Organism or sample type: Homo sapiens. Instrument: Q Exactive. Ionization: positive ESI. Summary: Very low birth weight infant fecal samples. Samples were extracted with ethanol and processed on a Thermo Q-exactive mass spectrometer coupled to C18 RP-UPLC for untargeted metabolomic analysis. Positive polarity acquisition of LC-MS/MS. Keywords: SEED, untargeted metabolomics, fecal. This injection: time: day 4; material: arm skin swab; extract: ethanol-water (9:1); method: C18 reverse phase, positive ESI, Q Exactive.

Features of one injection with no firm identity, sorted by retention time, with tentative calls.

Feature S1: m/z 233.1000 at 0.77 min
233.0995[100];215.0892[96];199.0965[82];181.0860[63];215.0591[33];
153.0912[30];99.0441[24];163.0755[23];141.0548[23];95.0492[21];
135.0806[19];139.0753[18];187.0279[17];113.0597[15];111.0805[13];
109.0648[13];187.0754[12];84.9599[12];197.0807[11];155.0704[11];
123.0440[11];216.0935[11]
Losses from the precursor: H2O to 215.0892. Formula: undetermined. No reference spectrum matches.

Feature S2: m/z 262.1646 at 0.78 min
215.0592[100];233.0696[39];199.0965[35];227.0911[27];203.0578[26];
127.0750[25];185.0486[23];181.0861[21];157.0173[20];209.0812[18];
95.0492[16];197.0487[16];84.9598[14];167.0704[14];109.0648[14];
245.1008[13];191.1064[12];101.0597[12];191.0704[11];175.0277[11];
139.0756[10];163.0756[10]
The ion is C12H24NO5+. This scan alone may not settle the call. Some main peaks are unassigned, so the spectrum may be mixed.

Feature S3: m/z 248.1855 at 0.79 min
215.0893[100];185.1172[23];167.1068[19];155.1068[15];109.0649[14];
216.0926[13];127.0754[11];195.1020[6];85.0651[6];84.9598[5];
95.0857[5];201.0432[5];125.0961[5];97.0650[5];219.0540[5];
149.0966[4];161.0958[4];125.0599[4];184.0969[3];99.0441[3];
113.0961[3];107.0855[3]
Ion C12H26NO4+, likely [M+NH4]+ of C12H22O4; structure open.

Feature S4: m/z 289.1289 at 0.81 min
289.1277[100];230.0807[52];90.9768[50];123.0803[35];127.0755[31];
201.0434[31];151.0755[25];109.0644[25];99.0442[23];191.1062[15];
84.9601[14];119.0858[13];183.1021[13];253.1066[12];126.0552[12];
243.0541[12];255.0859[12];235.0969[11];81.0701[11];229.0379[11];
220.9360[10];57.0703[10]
Ion formula probably C14H17N4O3+. This scan alone may not settle the call.
Chance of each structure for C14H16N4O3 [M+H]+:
22% Piromidic acid, CCn1cc(C(=O)O)c(=O)c2cnc(N3CCCC3)nc21
78% other
Peak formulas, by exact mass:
57.0703 C4H9+
81.0701 C6H9+
99.0442 C5H7O2+
109.0644 C7H9O+
119.0858 C9H11+
126.0552 C6H8NO2+
127.0755 C7H11O2+
151.0755 C9H11O2+
183.1021 C10H15O3+
191.1062 C12H15O2+ (loss of C2H2N4O)
201.0434 C11H7NO3+•
230.0807 C13H12NO3+ (loss of CH5N3)
235.0969 C14H11N4+ (loss of 3 H2O)
253.1066 C14H13N4O+ (loss of 2 H2O)
255.0859 C13H11N4O2+ (loss of CH6O)
289.1277 C14H17N4O3+ precursor

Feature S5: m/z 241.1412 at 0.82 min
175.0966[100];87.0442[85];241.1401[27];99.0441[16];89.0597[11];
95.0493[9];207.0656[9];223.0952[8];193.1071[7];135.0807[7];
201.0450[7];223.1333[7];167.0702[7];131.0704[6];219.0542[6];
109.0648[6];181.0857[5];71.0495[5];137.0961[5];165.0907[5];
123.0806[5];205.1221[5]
Ion formula probably C13H21O4+. This spectrum alone may not be enough to confirm it.
Peak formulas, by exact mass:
71.0495 C4H7O+
87.0442 C4H7O2+
89.0597 C4H9O2+
95.0493 C6H7O+
99.0441 C5H7O2+
109.0648 C7H9O+
131.0704 C6H11O3+
135.0807 C9H11O+
137.0961 C9H13O+
165.0907 C10H13O2+ (loss of C3H8O2)
167.0702 C9H11O3+ (loss of C4H10O)
175.0966 C8H15O4+ (loss of C5H6)
181.0857 C10H13O3+ (loss of C3H8O)
205.1221 C13H17O2+ (loss of 2 H2O)
223.1333 C13H19O3+ (loss of H2O)

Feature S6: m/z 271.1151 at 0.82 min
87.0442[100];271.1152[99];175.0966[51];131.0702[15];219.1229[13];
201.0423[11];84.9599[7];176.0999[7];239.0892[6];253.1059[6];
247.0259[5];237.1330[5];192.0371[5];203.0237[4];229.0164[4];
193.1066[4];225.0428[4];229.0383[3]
Reads as metal adduct ion.

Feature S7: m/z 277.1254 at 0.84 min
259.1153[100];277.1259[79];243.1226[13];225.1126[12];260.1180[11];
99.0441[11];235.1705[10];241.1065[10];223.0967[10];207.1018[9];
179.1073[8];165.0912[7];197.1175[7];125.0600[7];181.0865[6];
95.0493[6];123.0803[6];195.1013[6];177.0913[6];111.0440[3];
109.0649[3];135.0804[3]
Ion C10H22NaO7+, likely [M+Na]+ of C10H22O7; structure open. This scan alone may not settle the call.
Peak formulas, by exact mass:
95.0493 C6H7O+
99.0441 C5H7O2+
125.0600 C7H9O2+
181.0865 C10H13O3+ (loss of H9NaO4)
259.1153 C10H20NaO6+ (loss of H2O)
277.1259 C10H22NaO7+ precursor

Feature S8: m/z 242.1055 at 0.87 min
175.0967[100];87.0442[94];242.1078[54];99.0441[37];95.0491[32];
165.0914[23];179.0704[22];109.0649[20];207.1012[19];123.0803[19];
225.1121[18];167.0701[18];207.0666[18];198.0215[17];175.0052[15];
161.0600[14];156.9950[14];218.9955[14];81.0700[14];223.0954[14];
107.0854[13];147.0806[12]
Low-mass fragments fit 107.0854 C8H11+, 81.0700 C6H9+. Formula: undetermined. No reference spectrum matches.

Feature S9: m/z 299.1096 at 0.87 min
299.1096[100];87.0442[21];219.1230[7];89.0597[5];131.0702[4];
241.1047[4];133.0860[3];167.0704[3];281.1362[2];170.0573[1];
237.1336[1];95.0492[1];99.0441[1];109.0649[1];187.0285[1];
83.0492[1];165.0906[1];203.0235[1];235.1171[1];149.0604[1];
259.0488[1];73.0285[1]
Ion formula probably C12H20NaO7+. This scan alone may not settle the call.
Chance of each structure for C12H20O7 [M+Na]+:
21% Triethyl citrate, CCOC(=O)CC(O)(CC(=O)OCC)C(=O)OCC
3% 3R-[3R-(3R-Hydroxybutyryloxy)-butyryloxy)buteric acid, CC(O)CC(=O)OC(C)CC(=O)OC(C)CC(=O)O
76% other
Peak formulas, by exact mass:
83.0492 C5H7O+
87.0442 C4H7O2+
89.0597 C4H9O2+
95.0492 C6H7O+
99.0441 C5H7O2+
109.0649 C7H9O+
131.0702 C6H11O3+
133.0860 C6H13O3+
165.0906 C10H13O2+
167.0704 C9H11O3+
219.1230 C10H19O5+ (loss of C2HNaO2)
241.1047 C10H18NaO5+ (loss of C2H2O2)
299.1096 C12H20NaO7+ precursor

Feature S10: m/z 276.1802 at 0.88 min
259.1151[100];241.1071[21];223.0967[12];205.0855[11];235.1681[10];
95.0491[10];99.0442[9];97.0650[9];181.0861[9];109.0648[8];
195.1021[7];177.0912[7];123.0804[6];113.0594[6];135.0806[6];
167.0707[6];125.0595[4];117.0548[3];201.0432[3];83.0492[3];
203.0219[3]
Ion formula probably C13H26NO5+. This ion alone may not settle the call. Some main peaks are unassigned, so the spectrum may be mixed.

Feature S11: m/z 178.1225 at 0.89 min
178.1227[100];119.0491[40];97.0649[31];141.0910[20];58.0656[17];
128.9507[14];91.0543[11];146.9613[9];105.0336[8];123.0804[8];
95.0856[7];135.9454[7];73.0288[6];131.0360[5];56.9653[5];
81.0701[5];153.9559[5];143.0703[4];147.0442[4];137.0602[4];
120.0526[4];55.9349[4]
Tentatively trimethyl(phenacyl)azanium, C[N+](C)(C)CC(=O)c1ccccc1 (C11H16NO, [M]+).
Chance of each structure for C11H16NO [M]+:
65% trimethyl(phenacyl)azanium, C[N+](C)(C)CC(=O)c1ccccc1
35% other
Peak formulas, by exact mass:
58.0656 C3H8N+
81.0701 C6H9+ (loss of C5H7NO)
91.0543 C7H7+ (loss of C4H9NO)
95.0856 C7H11+ (loss of C4H5NO)
97.0649 C6H9O+ (loss of C5H7N)
105.0336 C7H5O+ (loss of C4H11N)
119.0491 C8H7O+ (loss of C3H9N)
178.1227 C11H16NO+ precursor

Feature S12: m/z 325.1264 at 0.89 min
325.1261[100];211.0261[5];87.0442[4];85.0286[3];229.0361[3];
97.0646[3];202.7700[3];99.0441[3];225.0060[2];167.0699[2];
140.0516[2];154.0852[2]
Ion formula probably C14H22NaO7+. This scan alone may not settle the call.

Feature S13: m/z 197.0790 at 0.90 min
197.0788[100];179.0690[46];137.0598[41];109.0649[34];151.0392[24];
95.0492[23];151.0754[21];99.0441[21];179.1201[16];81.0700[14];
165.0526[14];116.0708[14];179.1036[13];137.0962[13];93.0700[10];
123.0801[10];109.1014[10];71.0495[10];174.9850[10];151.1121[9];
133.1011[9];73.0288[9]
Losses from the precursor: H2O to 179.0690, CH4O to 165.0526. Low-mass fragments fit 116.0708 C5H10NO2+, 93.0700 C7H9+, 81.0700 C6H9+, 73.0288 C3H5O2+. Formula: undetermined. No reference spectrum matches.

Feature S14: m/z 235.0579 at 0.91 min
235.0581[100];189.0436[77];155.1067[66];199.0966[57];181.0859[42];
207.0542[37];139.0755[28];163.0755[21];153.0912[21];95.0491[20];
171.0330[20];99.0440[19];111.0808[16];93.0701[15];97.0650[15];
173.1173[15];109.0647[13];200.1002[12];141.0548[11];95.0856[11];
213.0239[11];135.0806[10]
Ion formula probably C10H12NaO5+. This ion alone may not settle the call. Some main peaks are unassigned, so the spectrum may be mixed.

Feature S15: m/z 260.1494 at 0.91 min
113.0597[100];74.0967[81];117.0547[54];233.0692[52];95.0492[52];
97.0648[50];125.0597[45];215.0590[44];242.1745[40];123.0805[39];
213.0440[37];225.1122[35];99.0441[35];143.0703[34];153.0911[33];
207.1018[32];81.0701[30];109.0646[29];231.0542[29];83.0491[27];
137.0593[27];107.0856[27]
Ion formula probably C12H22NO5+.
Peak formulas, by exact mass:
74.0967 C4H12N+
81.0701 C6H9+
83.0491 C5H7O+
95.0492 C6H7O+
97.0648 C6H9O+
99.0441 C5H7O2+
107.0856 C8H11+
109.0646 C7H9O+
113.0597 C6H9O2+
117.0547 C5H9O3+
125.0597 C7H9O2+
137.0593 C8H9O2+
143.0703 C7H11O3+
153.0911 C9H13O2+
207.1018 C12H15O3+ (loss of 2 H2O + NH3)
225.1122 C12H17O4+ (loss of H2O + NH3)

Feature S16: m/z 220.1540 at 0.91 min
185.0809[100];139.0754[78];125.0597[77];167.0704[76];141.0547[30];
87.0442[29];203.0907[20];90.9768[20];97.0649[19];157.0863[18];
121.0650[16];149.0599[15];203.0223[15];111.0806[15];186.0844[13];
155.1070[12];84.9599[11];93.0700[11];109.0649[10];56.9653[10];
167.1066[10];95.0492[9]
The ion is C10H22NO4+. This scan alone may not settle the call. Some main peaks are unassigned, so the spectrum may be mixed.

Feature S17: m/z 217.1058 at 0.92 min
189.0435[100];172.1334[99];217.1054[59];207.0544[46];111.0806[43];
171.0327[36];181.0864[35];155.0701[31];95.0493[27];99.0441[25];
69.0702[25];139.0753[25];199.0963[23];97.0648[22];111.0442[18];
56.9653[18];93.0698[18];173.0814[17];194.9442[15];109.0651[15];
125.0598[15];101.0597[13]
Ion formula probably C9H14N4NaO+. This scan alone may not settle the call.

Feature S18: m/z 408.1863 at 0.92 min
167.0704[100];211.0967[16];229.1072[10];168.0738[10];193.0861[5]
[M+NH4]+ of C17H26O10; a weak lead is COc1cc(CC(O)CO)cc(OC)c1OC1OC(CO)C(O)C(O)C1O or something close to it.
Chance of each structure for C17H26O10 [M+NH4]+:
53% COc1cc(CC(O)CO)cc(OC)c1OC1OC(CO)C(O)C(O)C1O
10% Todatriol glucoside, COc1cc(CC(O)COC2OC(CO)C(O)C(O)C2O)cc(O)c1OC
6% COc1cc(CC(O)COC2OC(CO)C(O)C(O)C2O)cc(OC)c1O
31% other
Peak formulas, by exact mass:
167.0704 C9H11O3+
193.0861 C11H13O3+
211.0967 C11H15O4+
229.1072 C11H17O5+

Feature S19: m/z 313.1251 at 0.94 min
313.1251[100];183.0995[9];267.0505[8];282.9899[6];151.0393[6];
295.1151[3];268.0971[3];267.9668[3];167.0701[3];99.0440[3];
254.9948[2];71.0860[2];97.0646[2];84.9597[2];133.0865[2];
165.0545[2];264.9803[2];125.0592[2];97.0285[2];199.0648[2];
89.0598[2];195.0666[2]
Ion formula probably C13H22NaO7+. This scan alone may not settle the call.
Peak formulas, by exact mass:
71.0860 C5H11+
89.0598 C4H9O2+
97.0285 C5H5O2+
97.0646 C6H9O+
99.0440 C5H7O2+
125.0592 C7H9O2+
133.0865 C6H13O3+
151.0393 C8H7O3+
165.0545 C9H9O3+
167.0701 C9H11O3+
183.0995 C8H16NaO3+
195.0666 C10H11O4+
295.1151 C13H20NaO6+ (loss of H2O)
313.1251 C13H22NaO7+ precursor

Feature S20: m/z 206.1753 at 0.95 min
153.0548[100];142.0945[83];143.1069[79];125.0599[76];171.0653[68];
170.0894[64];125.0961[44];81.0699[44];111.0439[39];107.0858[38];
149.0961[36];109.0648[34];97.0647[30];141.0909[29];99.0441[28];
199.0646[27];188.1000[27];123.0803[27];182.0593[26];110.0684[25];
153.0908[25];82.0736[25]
Ion C10H24NO3+, likely [M+NH4]+ of C10H20O3; structure open. Some main peaks are unassigned, so the spectrum may be mixed.

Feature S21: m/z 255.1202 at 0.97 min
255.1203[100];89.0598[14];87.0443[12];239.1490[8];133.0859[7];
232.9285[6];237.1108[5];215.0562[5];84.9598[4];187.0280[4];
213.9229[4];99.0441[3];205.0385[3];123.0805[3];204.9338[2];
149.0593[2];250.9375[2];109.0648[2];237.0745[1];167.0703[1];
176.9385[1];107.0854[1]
Ion C11H20NaO5+, likely [M+Na]+ of C11H20O5; structure open. This scan alone may not settle the call.
Peak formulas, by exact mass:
87.0443 C4H7O2+
89.0598 C4H9O2+
99.0441 C5H7O2+
107.0854 C8H11+
109.0648 C7H9O+
133.0859 C6H13O3+
149.0593 C9H9O2+
167.0703 C9H11O3+ (loss of C2H9NaO2)
237.1108 C11H18NaO4+ (loss of H2O)
255.1203 C11H20NaO5+ precursor

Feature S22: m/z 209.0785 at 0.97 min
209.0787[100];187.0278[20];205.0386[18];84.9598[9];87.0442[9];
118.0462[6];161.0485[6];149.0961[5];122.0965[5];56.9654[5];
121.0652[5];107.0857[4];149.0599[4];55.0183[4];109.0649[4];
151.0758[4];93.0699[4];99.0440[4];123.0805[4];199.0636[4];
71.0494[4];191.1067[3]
The ion is C9H14NaO4+. This ion alone may not settle the call.
